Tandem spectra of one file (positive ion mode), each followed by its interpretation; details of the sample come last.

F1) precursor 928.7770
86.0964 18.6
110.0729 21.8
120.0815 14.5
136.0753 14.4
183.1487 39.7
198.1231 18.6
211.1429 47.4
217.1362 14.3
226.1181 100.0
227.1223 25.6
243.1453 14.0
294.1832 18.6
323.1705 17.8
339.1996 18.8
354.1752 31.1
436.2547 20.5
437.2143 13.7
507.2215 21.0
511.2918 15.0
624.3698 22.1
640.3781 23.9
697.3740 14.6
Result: Fragments with one fitting formula: 120.0815 C8H10N+, 86.0964 C5H12N+. Elutes at 5.0 min.

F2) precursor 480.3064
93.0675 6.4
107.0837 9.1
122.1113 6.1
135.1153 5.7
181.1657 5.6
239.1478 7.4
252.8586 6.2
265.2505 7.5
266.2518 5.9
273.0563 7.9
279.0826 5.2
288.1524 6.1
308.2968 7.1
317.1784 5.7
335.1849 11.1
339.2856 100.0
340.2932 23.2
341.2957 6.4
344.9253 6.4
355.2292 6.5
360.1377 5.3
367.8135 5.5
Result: The ion is C23H47NO7P+. A better scan would help confirm this. Elutes at 6.6 min.

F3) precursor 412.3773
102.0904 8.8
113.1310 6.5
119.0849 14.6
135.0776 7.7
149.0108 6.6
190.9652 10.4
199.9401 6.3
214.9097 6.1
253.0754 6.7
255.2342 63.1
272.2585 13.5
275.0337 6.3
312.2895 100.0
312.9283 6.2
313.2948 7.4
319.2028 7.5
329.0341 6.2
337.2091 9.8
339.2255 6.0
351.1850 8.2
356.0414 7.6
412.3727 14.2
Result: The ion is C25H50NO3+. A better scan would help confirm this. Elutes at 6.8 min.

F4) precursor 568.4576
84.0806 6.8 "C5H10N+"
88.0789 6.5
102.0916 9.4 "C5H12NO+"
103.0952 8.7
111.0839 6.5
124.1230 10.9
139.1242 8.5
140.0791 6.5
143.1068 5.6 "C8H15O2+"
177.1611 9.3
184.0714 7.0
247.2415 11.8
248.2513 12.7
266.2654 5.6
311.2929 46.2
368.3540 100.0 "C23H46NO2+"
368.3985 8.8
369.3555 35.9
394.3696 11.1 "C25H48NO2+"
506.4163 6.6
529.5174 5.7
568.4564 35.0 "C33H62NO6+ (precursor)"
Result: Ion C33H62NO6+, likely [M+H]+ of C33H61NO6; structure open. A better scan would help confirm this. Elutes at 8.6 min.
Chance of each structure for C33H61NO6 [M+H]+: CCCCCCCCCCCCCCCCCC(=O)OCCN1C(C)(C)CC(OC(=O)CCC(=O)O)CC1(C)C (in silico) 0.18; something else 0.82

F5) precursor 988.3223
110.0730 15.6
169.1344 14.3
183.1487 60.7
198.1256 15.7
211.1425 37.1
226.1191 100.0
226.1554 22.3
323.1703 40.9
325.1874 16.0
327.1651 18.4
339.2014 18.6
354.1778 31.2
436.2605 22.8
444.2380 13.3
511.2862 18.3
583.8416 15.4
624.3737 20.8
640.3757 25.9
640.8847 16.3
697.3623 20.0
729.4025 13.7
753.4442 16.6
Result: Fragments with one fitting formula: 169.1344 C9H17N2O+. Elutes at 5.2 min.

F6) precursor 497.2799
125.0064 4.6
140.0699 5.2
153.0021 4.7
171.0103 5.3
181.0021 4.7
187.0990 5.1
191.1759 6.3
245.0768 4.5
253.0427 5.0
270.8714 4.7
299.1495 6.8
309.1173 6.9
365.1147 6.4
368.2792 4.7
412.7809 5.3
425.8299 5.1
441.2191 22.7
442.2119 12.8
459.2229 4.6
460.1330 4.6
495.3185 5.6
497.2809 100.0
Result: The ion is C28H43NaO4P+. This ion alone may not settle the call. Elutes at 8.2 min.

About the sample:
Source: Homo sapiens
Mass spectrometer: maXis
Study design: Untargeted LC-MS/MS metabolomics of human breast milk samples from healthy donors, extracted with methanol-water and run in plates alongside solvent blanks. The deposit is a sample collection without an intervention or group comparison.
Material: breast milk
Extract: methanol-water (4:1)
Clinical group: healthy
Method: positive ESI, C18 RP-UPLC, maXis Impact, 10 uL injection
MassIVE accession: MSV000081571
